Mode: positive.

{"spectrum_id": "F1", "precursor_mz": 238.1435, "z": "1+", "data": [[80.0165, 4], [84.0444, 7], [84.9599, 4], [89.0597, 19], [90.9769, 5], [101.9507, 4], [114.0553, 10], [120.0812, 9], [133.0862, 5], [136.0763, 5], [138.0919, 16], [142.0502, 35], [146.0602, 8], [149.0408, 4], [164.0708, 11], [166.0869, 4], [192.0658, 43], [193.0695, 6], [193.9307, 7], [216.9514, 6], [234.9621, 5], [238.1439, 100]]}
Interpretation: Tentative composition C13H20NO3+. This scan alone may not settle the call. Confidence 0.85. Eluted at 66 s.

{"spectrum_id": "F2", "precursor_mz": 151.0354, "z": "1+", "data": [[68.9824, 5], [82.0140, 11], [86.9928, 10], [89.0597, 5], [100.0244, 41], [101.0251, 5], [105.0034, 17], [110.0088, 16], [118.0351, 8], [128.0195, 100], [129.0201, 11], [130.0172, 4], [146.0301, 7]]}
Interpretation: Likely magnesium adduct ion: MgC5H7N2O2+. Confidence 0.79. Eluted at 67 s.

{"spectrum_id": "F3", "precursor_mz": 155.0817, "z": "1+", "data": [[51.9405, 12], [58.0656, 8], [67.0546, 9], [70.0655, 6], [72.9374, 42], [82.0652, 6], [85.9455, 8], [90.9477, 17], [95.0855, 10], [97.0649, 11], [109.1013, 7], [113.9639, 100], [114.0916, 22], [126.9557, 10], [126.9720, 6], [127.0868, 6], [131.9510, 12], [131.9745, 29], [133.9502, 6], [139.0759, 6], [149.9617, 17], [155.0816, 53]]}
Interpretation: Fragments: 97.0649 C6H9O+, 67.0546 C5H7+, 58.0656 C3H8N+. Ion C7H11N2O2+, likely [M+H]+ of C7H10N2O2; structure open. Some main peaks are unassigned, so the spectrum may be mixed. Eluted at 67 s.

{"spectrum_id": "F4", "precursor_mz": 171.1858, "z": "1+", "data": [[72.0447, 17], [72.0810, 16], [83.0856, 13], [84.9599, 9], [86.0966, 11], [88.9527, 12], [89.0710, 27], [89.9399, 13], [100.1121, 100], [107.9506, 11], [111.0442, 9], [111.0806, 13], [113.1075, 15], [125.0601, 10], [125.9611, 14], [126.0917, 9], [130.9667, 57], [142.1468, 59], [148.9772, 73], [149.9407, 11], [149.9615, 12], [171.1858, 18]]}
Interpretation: Composition C10H23N2+; not identified further. This scan alone may not settle the call. Some main peaks are unassigned, so the spectrum may be mixed. Eluted at 71 s.

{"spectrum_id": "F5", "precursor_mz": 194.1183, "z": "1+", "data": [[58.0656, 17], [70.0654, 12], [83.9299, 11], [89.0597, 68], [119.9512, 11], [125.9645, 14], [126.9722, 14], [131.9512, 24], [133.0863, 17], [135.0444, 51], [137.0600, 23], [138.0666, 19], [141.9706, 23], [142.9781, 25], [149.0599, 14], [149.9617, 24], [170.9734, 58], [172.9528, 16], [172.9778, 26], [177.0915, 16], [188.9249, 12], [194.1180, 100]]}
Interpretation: Mass differences fit NH3 to 177.0915, C2H7N to 149.0599, C3H9N to 135.0444. Tentative composition C11H16NO2+. This scan alone may not settle the call. Eluted at 72 s.

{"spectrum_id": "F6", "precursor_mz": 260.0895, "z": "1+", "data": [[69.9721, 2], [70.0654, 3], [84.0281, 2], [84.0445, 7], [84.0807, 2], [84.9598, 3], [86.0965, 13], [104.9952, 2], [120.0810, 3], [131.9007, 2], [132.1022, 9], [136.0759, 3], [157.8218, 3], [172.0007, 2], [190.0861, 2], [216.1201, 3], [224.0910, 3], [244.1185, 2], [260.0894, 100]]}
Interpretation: Fragments: 136.0759 C8H10NO+, 120.0810 C8H10N+, 86.0965 C5H12N+, 84.0445 C4H6NO+. Tentative composition C12H15NNaO4+. Confidence 0.55. Eluted at 72 s.

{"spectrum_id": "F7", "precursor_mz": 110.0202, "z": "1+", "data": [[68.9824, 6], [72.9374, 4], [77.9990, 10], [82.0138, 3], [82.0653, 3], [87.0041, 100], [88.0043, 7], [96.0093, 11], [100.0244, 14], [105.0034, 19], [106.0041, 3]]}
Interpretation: Likely magnesium adduct ion: MgC2H4N3O+. Confidence 0.91. Eluted at 73 s.

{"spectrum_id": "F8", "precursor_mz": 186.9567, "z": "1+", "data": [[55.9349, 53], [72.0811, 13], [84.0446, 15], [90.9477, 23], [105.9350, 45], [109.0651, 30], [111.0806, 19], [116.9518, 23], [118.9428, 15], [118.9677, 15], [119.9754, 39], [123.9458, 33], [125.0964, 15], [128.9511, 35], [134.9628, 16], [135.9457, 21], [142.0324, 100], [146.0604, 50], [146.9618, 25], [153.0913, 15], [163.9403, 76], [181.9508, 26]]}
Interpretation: Reads as inorganic or metal-containing ion. Confidence 0.80. Eluted at 73 s.
